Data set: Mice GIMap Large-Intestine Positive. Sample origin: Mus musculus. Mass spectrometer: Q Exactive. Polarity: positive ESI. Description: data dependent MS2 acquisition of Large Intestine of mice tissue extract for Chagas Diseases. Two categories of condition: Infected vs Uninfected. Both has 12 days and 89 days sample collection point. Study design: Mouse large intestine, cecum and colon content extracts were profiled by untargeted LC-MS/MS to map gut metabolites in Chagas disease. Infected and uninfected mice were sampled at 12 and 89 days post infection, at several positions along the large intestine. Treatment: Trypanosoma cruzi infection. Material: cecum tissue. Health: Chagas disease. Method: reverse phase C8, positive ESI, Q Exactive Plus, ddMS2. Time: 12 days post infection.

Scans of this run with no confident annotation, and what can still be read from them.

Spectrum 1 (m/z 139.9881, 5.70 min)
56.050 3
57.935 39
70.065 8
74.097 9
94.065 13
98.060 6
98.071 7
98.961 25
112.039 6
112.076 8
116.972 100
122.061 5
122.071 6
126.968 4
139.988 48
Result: Likely inorganic or metal-containing ion. A better scan would help confirm this.

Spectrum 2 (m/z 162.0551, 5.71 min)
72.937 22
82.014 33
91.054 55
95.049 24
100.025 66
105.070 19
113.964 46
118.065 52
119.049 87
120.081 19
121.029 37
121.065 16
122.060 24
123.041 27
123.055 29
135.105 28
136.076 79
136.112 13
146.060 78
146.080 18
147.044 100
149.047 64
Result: Best ion formula, uncertain: C9H8NO2+.

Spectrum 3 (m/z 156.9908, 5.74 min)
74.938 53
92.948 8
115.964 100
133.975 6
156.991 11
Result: Likely inorganic or metal-containing ion.
